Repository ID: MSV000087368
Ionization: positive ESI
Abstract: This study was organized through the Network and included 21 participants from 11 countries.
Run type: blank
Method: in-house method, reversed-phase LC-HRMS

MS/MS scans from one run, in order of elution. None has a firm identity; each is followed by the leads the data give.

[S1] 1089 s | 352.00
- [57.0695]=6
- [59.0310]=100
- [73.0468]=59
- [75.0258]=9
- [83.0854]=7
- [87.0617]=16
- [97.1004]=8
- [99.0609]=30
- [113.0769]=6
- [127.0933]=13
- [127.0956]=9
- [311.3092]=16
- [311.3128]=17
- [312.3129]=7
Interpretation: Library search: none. Formula: undetermined. Fragments with one fitting formula: 83.0854 C6H11+, 57.0695 C4H9+.

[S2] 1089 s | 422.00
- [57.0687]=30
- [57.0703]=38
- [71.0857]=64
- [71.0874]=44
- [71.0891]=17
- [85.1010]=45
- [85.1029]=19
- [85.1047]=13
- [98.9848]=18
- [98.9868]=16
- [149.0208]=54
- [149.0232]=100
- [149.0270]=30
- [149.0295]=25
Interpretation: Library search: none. Formula: undetermined. Fragments with one fitting formula: 85.1010 C6H13+, 71.0857 C5H11+, 57.0703 C4H9+.

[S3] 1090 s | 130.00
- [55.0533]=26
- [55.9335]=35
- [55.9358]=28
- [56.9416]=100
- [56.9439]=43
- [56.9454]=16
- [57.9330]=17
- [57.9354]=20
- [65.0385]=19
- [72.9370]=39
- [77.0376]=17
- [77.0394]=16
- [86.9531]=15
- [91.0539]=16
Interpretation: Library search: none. Formula: undetermined.

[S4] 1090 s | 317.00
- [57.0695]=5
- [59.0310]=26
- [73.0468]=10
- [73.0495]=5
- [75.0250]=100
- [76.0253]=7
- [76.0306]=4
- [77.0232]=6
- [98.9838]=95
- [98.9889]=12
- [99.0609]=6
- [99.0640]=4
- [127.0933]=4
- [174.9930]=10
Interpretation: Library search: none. Formula: undetermined. Fragments with one fitting formula: 77.0232 C2H5O3+, 57.0695 C4H9+.

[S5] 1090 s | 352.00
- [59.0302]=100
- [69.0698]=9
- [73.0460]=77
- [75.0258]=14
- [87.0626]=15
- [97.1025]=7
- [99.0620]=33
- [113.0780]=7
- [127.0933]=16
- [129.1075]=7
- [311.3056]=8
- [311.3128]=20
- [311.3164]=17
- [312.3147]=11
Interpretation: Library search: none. Formula: undetermined. Fragments with one fitting formula: 69.0698 C5H9+.

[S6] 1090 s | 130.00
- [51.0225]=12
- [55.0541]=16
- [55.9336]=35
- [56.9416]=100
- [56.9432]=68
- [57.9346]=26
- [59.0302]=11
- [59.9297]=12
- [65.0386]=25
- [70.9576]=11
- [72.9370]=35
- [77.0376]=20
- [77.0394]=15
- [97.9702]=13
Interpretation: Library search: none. Formula: undetermined.

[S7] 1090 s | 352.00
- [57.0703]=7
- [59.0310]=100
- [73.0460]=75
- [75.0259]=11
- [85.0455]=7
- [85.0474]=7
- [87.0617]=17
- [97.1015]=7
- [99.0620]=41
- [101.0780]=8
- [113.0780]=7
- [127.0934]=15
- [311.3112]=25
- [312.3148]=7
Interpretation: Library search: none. Formula: undetermined. Fragments with one fitting formula: 97.1015 C7H13+, 57.0703 C4H9+.

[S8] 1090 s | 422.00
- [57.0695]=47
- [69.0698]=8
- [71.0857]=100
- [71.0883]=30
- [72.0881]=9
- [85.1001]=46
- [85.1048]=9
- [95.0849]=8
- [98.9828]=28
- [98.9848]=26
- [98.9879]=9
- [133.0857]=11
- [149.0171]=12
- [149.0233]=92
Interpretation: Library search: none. Formula: undetermined. Fragments with one fitting formula: 133.0857 C6H13O3+, 71.0857 C5H11+, 69.0698 C5H9+, 57.0695 C4H9+.

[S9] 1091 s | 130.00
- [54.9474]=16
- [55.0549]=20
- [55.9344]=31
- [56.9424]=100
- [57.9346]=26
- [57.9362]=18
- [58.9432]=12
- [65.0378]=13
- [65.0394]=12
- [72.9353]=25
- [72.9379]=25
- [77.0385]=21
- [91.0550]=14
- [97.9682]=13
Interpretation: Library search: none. Formula: undetermined.

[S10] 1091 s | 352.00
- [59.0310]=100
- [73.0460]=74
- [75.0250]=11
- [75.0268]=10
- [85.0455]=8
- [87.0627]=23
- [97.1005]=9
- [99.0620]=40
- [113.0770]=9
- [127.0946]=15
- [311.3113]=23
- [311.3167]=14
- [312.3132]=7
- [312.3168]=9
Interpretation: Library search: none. Formula: undetermined.

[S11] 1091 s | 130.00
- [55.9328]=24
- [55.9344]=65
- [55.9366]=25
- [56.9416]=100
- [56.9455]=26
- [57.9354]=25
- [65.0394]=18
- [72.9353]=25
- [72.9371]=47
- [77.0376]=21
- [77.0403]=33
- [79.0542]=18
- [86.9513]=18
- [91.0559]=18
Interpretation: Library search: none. Formula: undetermined.

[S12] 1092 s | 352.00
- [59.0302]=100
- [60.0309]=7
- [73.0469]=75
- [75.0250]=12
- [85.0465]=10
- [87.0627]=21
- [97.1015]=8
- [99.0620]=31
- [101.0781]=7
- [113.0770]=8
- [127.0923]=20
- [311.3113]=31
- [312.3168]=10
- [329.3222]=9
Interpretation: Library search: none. Formula: undetermined. Fragments with one fitting formula: 97.1015 C7H13+.

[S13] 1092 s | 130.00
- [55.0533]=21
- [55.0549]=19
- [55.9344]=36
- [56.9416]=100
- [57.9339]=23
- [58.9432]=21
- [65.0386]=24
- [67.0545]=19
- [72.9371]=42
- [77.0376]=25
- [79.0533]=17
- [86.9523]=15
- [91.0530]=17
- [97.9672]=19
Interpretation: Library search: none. Formula: undetermined.

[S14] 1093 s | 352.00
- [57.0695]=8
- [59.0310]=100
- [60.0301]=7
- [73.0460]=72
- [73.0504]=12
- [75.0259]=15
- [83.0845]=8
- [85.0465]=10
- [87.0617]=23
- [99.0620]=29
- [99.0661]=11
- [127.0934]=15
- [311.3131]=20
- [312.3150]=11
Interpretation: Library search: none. Formula: undetermined. Fragments with one fitting formula: 57.0695 C4H9+.

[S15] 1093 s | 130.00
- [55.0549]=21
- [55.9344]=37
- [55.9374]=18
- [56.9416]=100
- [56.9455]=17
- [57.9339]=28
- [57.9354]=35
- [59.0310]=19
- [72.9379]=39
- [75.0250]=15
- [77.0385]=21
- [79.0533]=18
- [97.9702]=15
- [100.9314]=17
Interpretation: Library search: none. Formula: undetermined.
